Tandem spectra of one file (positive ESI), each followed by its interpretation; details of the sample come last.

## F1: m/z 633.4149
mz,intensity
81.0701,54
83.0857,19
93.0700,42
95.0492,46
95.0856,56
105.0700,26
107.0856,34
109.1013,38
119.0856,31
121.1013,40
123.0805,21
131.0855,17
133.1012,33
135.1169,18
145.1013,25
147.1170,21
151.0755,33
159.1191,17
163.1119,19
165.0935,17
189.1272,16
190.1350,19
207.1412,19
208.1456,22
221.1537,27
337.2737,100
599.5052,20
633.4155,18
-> Tentative composition C31H62NaO11+. This ion alone may not settle the call. Estimated probability 0.64. RT = 5.6 min.
Annotated peaks: 633.4155: precursor | 221.1537: C14H21O2+ | 208.1456: C13H20O2+• | 190.1350: C13H18O+• | 189.1272: C13H17O+ | 163.1119: C11H15O+ | 151.0755: C9H11O2+ | 147.1170: C11H15+ | 145.1013: C11H13+ | 135.1169: C10H15+ | 133.1012: C10H13+ | 131.0855: C10H11+ | 123.0805: C8H11O+ | 121.1013: C9H13+ | 119.0856: C9H11+ | 109.1013: C8H13+ | 107.0856: C8H11+ | 105.0700: C8H9+ | 95.0856: C7H11+ | 95.0492: C6H7O+ | 93.0700: C7H9+ | 83.0857: C6H11+ | 81.0701: C6H9+

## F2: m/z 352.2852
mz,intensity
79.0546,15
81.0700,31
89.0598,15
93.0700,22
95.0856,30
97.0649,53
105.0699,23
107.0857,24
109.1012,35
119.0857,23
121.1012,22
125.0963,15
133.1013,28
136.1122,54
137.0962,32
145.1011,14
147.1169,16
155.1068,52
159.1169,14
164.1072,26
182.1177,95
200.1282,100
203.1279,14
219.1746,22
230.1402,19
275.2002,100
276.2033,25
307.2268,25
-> Tentative composition C21H38NO3+. Estimated probability 0.81. RT = 5.5 min.
Annotated peaks: 307.2268: C19H31O3+ (loss of C2H7N) | 275.2002: C18H27O2+ (loss of C3H11NO) | 219.1746: C15H23O+ (loss of C6H15NO2) | 200.1282: C10H18NO3+ (loss of C11H20) | 182.1177: C10H16NO2+ (loss of C11H22O) | 164.1072: C10H14NO+ (loss of C11H24O2) | 159.1169: C12H15+ (loss of C9H23NO3) | 155.1068: C9H15O2+ (loss of C12H23NO) | 147.1169: C11H15+ | 145.1011: C11H13+ | 137.0962: C9H13O+ | 136.1122: C9H14N+ | 133.1013: C10H13+ | 125.0963: C8H13O+ | 121.1012: C9H13+ | 119.0857: C9H11+ | 109.1012: C8H13+ | 107.0857: C8H11+ | 105.0699: C8H9+ | 97.0649: C6H9O+ | 95.0856: C7H11+ | 93.0700: C7H9+ | 81.0700: C6H9+ | 79.0546: C6H7+

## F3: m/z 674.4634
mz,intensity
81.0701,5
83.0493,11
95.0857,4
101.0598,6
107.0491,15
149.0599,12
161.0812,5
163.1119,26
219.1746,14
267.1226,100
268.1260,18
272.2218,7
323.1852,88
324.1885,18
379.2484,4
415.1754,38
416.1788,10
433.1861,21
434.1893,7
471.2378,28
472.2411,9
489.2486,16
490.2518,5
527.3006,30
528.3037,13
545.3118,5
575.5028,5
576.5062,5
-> Likely CC(C)(C)c1cc(CCC(=O)OCC(CO)(CO)COC(=O)CCc2cc(C(C)(C)C)c(O)c(C(C)(C)C)c2)cc(C(C)(C)C)c1O (C39H60O8, [M+NH4]+). Estimated probability 0.75. RT = 5.6 min.
Annotated peaks: 545.3118: C31H45O8+ (loss of C8H19N) | 489.2486: C27H37O8+ (loss of C12H27N) | 433.1861: C23H29O8+ | 379.2484: C22H35O5+ | 323.1852: C18H27O5+ | 272.2218: C15H30NO3+ | 267.1226: C14H19O5+ | 219.1746: C15H23O+ (*Cc1cc(C(C)(C)C)c(O)c(C(C)(C)C)c1) | 163.1119: C11H15O+ | 161.0812: C7H13O4+ | 149.0599: C9H9O2+ | 107.0491: C7H7O+ hydroxybenzyl | 101.0598: C5H9O2+ | 83.0493: C5H7O+ | 81.0701: C6H9+
Structure candidates for C39H60O8 [M+NH4]+, most likely first: CC(C)(C)c1cc(CCC(=O)OCC(CO)(CO)COC(=O)CCc2cc(C(C)(C)C)c(O)c(C(C)(C)C)c2)cc(C(C)(C)C)c1O: 0.75 | none of these: 0.25

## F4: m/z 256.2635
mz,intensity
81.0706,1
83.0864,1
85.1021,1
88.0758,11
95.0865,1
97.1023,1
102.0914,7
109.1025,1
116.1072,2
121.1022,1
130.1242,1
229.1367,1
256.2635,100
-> Likely Palmitamide, CCCCCCCCCCCCCCCC(N)=O or a close isomer (C16H33NO, [M+H]+). Estimated probability 0.77. RT = 5.6 min.
Annotated peaks: 256.2635: precursor | 121.1022: C9H13+ (loss of C7H21NO) | 116.1072: C6H14NO+ (loss of C10H20) | 102.0914: C5H12NO+ (loss of C11H22) | 95.0865: C7H11+ (loss of C9H23NO) | 88.0758: C4H10NO+ (loss of C12H24) | 85.1021: C6H13+ (loss of C10H21NO) | 83.0864: C6H11+ (loss of C10H23NO) | 81.0706: C6H9+ (loss of C10H25NO)
Structure candidates for C16H33NO [M+H]+, most likely first: Palmitamide, CCCCCCCCCCCCCCCC(N)=O: 0.77 | none of these: 0.23

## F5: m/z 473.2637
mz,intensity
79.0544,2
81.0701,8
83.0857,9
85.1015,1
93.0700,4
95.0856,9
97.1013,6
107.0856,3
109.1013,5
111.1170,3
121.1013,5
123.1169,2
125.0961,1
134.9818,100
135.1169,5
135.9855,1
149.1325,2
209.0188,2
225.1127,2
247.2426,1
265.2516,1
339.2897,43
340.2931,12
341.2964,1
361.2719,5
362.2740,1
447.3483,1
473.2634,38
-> Tentatively CCCCCCCCC=CCCCCCCCC(=O)OCC(O)COP(=O)(O)OC or a related isomer (C22H43O7P, [M+Na]+). Estimated probability 0.52. RT = 5.5 min.
Annotated peaks: 473.2634: precursor | 361.2719: C21H38NaO3+ (loss of CH5O4P) | 339.2897: C21H39O3+ (loss of CH4NaO4P) | 135.1169: C10H15+ | 134.9818: CH5NaO4P+ | 121.1013: C9H13+ | 109.1013: C8H13+ | 97.1013: C7H13+ | 95.0856: C7H11+ | 83.0857: C6H11+ | 81.0701: C6H9+
Structure candidates for C22H43O7P [M+Na]+, most likely first: CCCCCCCCC=CCCCCCCCC(=O)OCC(O)COP(=O)(O)OC: 0.36 | CCCCCCCCC=CCCCCCCCC(=O)OC(CO)COP(=O)(O)OC: 0.16 | none of these: 0.48

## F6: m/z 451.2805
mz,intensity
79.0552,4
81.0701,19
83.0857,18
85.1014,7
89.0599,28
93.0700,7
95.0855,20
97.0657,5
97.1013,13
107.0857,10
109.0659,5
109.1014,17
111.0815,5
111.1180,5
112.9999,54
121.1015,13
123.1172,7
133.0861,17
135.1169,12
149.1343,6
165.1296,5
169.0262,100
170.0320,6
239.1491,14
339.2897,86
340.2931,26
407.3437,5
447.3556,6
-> Tentatively CCCCCCCCC=CCCCCCCCC(=O)OCC(O)COP(=O)(O)OC or a related isomer (C22H43O7P, [M+H]+). Estimated probability 0.61. RT = 5.6 min.
Annotated peaks: 339.2897: C21H39O3+ (loss of CH5O4P) | 169.0262: C4H10O5P+ | 135.1169: C10H15+ | 133.0861: C6H13O3+ | 123.1172: C9H15+ | 121.1015: C9H13+ | 112.9999: CH6O4P+ | 111.0815: C7H11O+ | 109.1014: C8H13+ | 107.0857: C8H11+ | 97.1013: C7H13+ | 97.0657: C6H9O+ | 95.0855: C7H11+ | 93.0700: C7H9+ | 89.0599: C4H9O2+ | 85.1014: C6H13+ | 83.0857: C6H11+ | 81.0701: C6H9+ | 79.0552: C6H7+
Structure candidates for C22H43O7P [M+H]+, most likely first: CCCCCCCCC=CCCCCCCCC(=O)OCC(O)COP(=O)(O)OC: 0.61 | CCCCCCCCC=CCCCCCCCC(=O)OC(CO)COP(=O)(O)OC: 0.08 | none of these: 0.31

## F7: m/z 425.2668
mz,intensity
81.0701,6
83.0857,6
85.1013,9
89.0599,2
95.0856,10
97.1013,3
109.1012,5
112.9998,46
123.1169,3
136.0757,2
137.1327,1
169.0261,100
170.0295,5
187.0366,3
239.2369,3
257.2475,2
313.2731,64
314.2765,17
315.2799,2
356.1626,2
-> Tentatively CCCCCCCCCCCCCCCC(=O)OCC(O)COP(=O)(O)OC or a related isomer (C20H41O7P, [M+H]+). Likely class: Glycerophospholipids. Estimated probability 0.62. RT = 5.4 min.
Annotated peaks: 313.2731: C19H37O3+ (loss of CH5O4P) | 169.0261: C4H10O5P+ | 112.9998: CH6O4P+ | 109.1012: C8H13+ | 95.0856: C7H11+ | 85.1013: C6H13+ | 83.0857: C6H11+ | 81.0701: C6H9+
Structure candidates for C20H41O7P [M+H]+, most likely first: CCCCCCCCCCCCCCCC(=O)OCC(O)COP(=O)(O)OC: 0.62 | CCCCCCCCCCCCCCCC(=O)OC(CO)COP(=O)(O)OC (in silico): 0.05 | none of these: 0.33

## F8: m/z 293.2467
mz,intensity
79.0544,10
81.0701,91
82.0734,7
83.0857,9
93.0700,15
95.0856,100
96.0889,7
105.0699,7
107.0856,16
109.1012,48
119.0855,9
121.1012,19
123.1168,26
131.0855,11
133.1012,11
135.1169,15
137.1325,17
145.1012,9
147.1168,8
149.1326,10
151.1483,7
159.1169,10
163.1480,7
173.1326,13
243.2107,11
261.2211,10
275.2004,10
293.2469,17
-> A weak lead: FA 18:3 methyl ester, C19H32O2, [M+H]+. Estimated probability 0.54. RT = 5.5 min.
Annotated peaks: 293.2469: precursor | 261.2211: C18H29O+ (loss of CH4O) | 243.2107: C18H27+ (loss of CH6O2) | 163.1480: C12H19+ (loss of C7H14O2) | 159.1169: C12H15+ (loss of C7H18O2) | 151.1483: C11H19+ (loss of C8H14O2) | 149.1326: C11H17+ (loss of C8H16O2) | 147.1168: C11H15+ (loss of C8H18O2) | 145.1012: C11H13+ (loss of C8H20O2) | 137.1325: C10H17+ (loss of C9H16O2) | 135.1169: C10H15+ (loss of C9H18O2) | 133.1012: C10H13+ (loss of C9H20O2) | 131.0855: C10H11+ (loss of C9H22O2) | 123.1168: C9H15+ (loss of C10H18O2) | 121.1012: C9H13+ (loss of C10H20O2) | 119.0855: C9H11+ (loss of C10H22O2) | 109.1012: C8H13+ (loss of C11H20O2) | 107.0856: C8H11+ (loss of C11H22O2) | 105.0699: C8H9+ (loss of C11H24O2) | 95.0856: C7H11+ (loss of C12H22O2) | 93.0700: C7H9+ | 83.0857: C6H11+ | 81.0701: C6H9+ | 79.0544: C6H7+

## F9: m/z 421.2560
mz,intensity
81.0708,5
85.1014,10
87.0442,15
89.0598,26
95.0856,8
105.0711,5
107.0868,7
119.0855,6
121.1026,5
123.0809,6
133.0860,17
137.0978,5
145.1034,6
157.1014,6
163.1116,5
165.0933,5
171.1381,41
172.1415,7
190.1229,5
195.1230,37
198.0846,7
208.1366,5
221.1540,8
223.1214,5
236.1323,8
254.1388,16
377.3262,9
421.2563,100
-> Ion C22H38NaO6+, likely [M+Na]+ of C22H38O6; structure open. This ion alone may not settle the call. Estimated probability 0.83. RT = 5.7 min.
Annotated peaks: 421.2563: precursor | 221.1540: C14H21O2+ | 195.1230: C8H19O5+ | 171.1381: C10H19O2+ | 163.1116: C11H15O+ | 157.1014: C12H13+ | 123.0809: C8H11O+ | 119.0855: C9H11+ | 95.0856: C7H11+ | 87.0442: C4H7O2+ | 85.1014: C6H13+ | 81.0708: C6H9+

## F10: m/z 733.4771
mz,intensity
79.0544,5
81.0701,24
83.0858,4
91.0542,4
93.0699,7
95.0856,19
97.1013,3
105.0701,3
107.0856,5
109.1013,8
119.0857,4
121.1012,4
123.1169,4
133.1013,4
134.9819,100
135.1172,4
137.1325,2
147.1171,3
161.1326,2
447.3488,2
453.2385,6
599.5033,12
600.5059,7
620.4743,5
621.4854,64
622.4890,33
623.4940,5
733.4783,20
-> Tentatively CCCCCC=CCC=CCCCCCCCC(=O)OCC(COP(=O)(O)OC)OC(=O)CCCCCCCC=CCC=CCCCCC or a related isomer (C40H71O8P, [M+Na]+). This scan alone may not settle the call. Estimated probability 0.58. RT = 5.6 min.
Annotated peaks: 733.4783: precursor | 134.9819: CH5NaO4P+ | 133.1013: C10H13+ | 123.1169: C9H15+ | 121.1012: C9H13+ | 109.1013: C8H13+ | 107.0856: C8H11+ | 95.0856: C7H11+ | 93.0699: C7H9+ | 83.0858: C6H11+ | 81.0701: C6H9+ | 79.0544: C6H7+
Structure candidates for C40H71O8P [M+Na]+, most likely first: CCCCCC=CCC=CCCCCCCCC(=O)OCC(COP(=O)(O)OC)OC(=O)CCCCCCCC=CCC=CCCCCC: 0.58 | CCC=CCC=CCC=CCCCCCCCCCC(=O)OC(COC(=O)CCCCCCCC=CCCCCCC)COP(=O)(O)OC: 0.03 | none of these: 0.39

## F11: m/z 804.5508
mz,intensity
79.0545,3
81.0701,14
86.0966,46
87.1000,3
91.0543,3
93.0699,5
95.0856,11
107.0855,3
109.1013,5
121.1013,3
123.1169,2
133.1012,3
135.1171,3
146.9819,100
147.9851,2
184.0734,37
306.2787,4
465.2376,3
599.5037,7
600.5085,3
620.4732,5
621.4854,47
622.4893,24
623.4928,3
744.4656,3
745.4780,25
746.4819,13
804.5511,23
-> Ion C44H80NNaO8P+, likely [M+Na]+ of C44H80NO8P; structure open. This scan alone may not settle the call. Estimated probability 0.90. RT = 5.6 min.
Annotated peaks: 804.5511: precursor | 746.4819: C41H72NaO8P+• | 745.4780: C41H71NaO8P+ (loss of C3H9N) | 146.9819: C2H5NaO4P+ | 109.1013: C8H13+ | 95.0856: C7H11+ | 93.0699: C7H9+ | 86.0966: C5H12N+ | 81.0701: C6H9+

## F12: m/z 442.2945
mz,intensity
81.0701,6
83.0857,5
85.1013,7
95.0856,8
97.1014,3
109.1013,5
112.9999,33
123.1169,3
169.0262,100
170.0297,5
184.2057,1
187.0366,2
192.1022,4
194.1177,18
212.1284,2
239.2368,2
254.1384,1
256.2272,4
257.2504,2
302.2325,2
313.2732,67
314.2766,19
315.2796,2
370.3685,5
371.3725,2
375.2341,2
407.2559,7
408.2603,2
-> Tentatively CCCCCCCCCCCCCCCC(=O)OCC(O)COP(=O)(O)OC or a related isomer (C20H41O7P, [M+NH4]+). Estimated probability 0.52. RT = 5.4 min.
Annotated peaks: 407.2559: C20H40O6P+ (loss of H2O + NH3) | 313.2732: C19H37O3+ (loss of CH8NO4P) | 256.2272: C15H30NO2+ (loss of C5H15O5P) | 194.1177: C11H16NO2+ | 192.1022: C11H14NO2+ | 169.0262: C4H10O5P+ | 112.9999: CH6O4P+ | 109.1013: C8H13+ | 95.0856: C7H11+ | 85.1013: C6H13+ | 83.0857: C6H11+ | 81.0701: C6H9+
Structure candidates for C20H41O7P [M+NH4]+, most likely first: CCCCCCCCCCCCCCCC(=O)OCC(O)COP(=O)(O)OC: 0.52 | CCCCCCCCCCCCCCCC(=O)OC(CO)COP(=O)(O)OC (in silico): 0.03 | none of these: 0.45

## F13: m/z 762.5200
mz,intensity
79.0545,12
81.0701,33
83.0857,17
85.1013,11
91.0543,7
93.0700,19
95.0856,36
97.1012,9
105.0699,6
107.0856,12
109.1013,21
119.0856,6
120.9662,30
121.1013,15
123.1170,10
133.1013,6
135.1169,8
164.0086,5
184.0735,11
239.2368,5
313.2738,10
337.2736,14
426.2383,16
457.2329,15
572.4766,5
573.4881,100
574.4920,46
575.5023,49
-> By mass alone: 135.1169 C10H15+, 133.1013 C10H13+, 123.1170 C9H15+, 121.1013 C9H13+, 119.0856 C9H11+, 109.1013 C8H13+, 107.0856 C8H11+, 105.0699 C8H9+, 97.1012 C7H13+, 95.0856 C7H11+, 93.0700 C7H9+, 91.0543 C7H7+, 85.1013 C6H13+, 83.0857 C6H11+, 81.0701 C6H9+, 79.0545 C6H7+. RT = 5.6 min

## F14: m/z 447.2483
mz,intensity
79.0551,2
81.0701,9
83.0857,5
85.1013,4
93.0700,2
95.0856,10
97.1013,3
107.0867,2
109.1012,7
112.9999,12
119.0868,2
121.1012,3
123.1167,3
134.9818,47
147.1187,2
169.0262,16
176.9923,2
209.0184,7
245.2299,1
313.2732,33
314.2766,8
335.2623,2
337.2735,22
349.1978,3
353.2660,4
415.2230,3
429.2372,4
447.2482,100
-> Tentatively CCCCCCCCCCCCCCCC(=O)OCC(O)COP(=O)(O)OC or a related isomer (C20H41O7P, [M+Na]+). Estimated probability 0.52. RT = 5.5 min.
Annotated peaks: 447.2482: precursor | 429.2372: C20H39NaO6P+ (loss of H2O) | 415.2230: C19H37NaO6P+ (loss of CH4O) | 353.2660: C19H38NaO4+ (loss of CH3O3P) | 337.2735: C19H38NaO3+ (loss of CH3O4P) | 313.2732: C19H37O3+ (loss of CH4NaO4P) | 209.0184: C4H11NaO6P+ | 176.9923: C3H7NaO5P+ | 134.9818: CH5NaO4P+ | 123.1167: C9H15+ | 121.1012: C9H13+ | 109.1012: C8H13+ | 97.1013: C7H13+ | 95.0856: C7H11+ | 93.0700: C7H9+ | 85.1013: C6H13+ | 83.0857: C6H11+ | 81.0701: C6H9+ | 79.0551: C6H7+
Structure candidates for C20H41O7P [M+Na]+, most likely first: CCCCCCCCCCCCCCCC(=O)OCC(O)COP(=O)(O)OC: 0.41 | CCCCCCCCCCCCCCCC(=O)OC(CO)COP(=O)(O)OC (in silico): 0.03 | none of these: 0.56

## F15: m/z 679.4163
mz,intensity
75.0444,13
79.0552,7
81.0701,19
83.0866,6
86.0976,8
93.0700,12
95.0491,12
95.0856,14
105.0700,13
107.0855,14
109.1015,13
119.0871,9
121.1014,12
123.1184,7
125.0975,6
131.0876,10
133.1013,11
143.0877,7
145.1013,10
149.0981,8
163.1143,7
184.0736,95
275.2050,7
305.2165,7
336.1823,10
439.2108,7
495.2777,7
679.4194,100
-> By mass alone: 145.1013 C11H13+, 133.1013 C10H13+, 121.1014 C9H13+, 109.1015 C8H13+, 107.0855 C8H11+, 105.0700 C8H9+, 95.0856 C7H11+, 93.0700 C7H9+, 83.0866 C6H11+, 81.0701 C6H9+, 79.0552 C6H7+, 75.0444 C3H7O2+. RT = 5.6 min

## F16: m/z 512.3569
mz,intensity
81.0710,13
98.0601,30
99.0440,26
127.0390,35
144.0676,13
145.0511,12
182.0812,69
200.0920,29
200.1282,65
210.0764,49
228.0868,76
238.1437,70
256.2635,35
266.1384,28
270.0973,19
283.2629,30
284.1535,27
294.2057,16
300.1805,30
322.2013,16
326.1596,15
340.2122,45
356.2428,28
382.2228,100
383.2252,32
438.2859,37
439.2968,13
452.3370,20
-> Tentative composition C28H50NO7+. Estimated probability 0.64. RT = 5.6 min.
Annotated peaks: 452.3370: C26H46NO5+ (loss of C2H4O2) | 438.2859: C24H40NO6+ (loss of C4H10O) | 382.2228: C20H32NO6+ (loss of C8H18O) | 356.2428: C19H34NO5+ (loss of C9H16O2) | 340.2122: C18H30NO5+ (loss of C10H20O2) | 326.1596: C16H24NO6+ (loss of C12H26O) | 322.2013: C18H28NO4+ (loss of C10H22O3) | 300.1805: C15H26NO5+ | 294.2057: C17H28NO3+ | 283.2629: C18H35O2+ | 270.0973: C12H16NO6+ | 266.1384: C14H20NO4+ | 256.2635: C16H34NO+ | 238.1437: C13H20NO3+ | 228.0868: C10H14NO5+ | 210.0764: C10H12NO4+ | 200.1282: C10H18NO3+ | 200.0920: C9H14NO4+ | 182.0812: C9H12NO3+ | 127.0390: C6H7O3+ | 99.0440: C5H7O2+ | 98.0601: C5H8NO+

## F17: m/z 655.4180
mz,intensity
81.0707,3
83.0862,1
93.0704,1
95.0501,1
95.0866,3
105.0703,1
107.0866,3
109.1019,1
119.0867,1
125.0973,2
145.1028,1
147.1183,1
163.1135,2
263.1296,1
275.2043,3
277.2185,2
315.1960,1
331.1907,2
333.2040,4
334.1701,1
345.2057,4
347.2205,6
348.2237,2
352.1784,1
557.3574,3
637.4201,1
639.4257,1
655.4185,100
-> Tentative composition C37H60NaO8+. This ion alone may not settle the call. Estimated probability 0.75. RT = 5.6 min.
Annotated peaks: 655.4185: precursor | 333.2040: C18H30NaO4+ | 331.1907: C20H27O4+ | 315.1960: C20H27O3+ | 263.1296: C15H19O4+ | 109.1019: C8H13+ | 107.0866: C8H11+ | 105.0703: C8H9+ | 95.0866: C7H11+ | 95.0501: C6H7O+ | 93.0704: C7H9+ | 83.0862: C6H11+ | 81.0707: C6H9+

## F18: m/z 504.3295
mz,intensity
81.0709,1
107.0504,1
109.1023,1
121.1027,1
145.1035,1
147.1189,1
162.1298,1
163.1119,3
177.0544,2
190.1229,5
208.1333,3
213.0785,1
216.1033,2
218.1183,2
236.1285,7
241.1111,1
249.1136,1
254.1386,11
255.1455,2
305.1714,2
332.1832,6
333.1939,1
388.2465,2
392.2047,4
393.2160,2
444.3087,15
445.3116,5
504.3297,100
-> Tentative composition C27H47NNaO6+. Estimated probability 0.61. RT = 5.7 min.
Annotated peaks: 504.3297: precursor | 444.3087: C25H43NNaO4+ (loss of C2H4O2) | 392.2047: C19H31NNaO6+ (loss of C8H16) | 388.2465: C21H35NNaO4+ (loss of C6H12O2) | 332.1832: C17H27NNaO4+ (loss of C10H20O2) | 305.1714: C16H26NaO4+ (loss of C11H21NO2) | 254.1386: C13H20NO4+ | 249.1136: C14H17O4+ | 236.1285: C13H18NO3+ | 218.1183: C13H16NO2+ | 216.1033: C13H14NO2+ | 208.1333: C12H18NO2+ | 190.1229: C12H16NO+ | 177.0544: C10H9O3+ | 163.1119: C11H15O+ | 81.0709: C6H9+

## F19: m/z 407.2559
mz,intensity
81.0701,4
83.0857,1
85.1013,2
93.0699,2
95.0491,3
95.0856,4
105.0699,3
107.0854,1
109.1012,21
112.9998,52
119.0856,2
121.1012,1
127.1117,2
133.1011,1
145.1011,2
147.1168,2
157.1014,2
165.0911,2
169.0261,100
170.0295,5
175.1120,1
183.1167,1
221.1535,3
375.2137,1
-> Ion C20H40O6P+, likely [M+H]+ of C20H39O6P; structure open. Estimated probability 0.79. RT = 5.4 min.
Annotated peaks: 169.0261: C4H10O5P+ | 112.9998: CH6O4P+ | 109.1012: C8H13+ | 95.0856: C7H11+
Structure candidates, most likely first: CCCCCCCCCCCCCCCC(=O)OCC1COP(=O)(OC)O1 as [M+H]+ (in silico): 0.16 | CCCCCCCCCCCCCCCC(=O)OCC(O)COP(=O)(O)OC as [M+H-H2O]+: 0.09 | none of these: 0.75

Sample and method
Species: Zea mays with Bacillus subtilis
Acquired on: Q-Exactive
Preparation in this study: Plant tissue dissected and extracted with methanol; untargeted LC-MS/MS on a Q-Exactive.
Material: corn plant tissue
Extract: methanol
Treatment: Bacillus subtilis inoculation
Data set: Corn-Bacillus Interaction V
Keywords: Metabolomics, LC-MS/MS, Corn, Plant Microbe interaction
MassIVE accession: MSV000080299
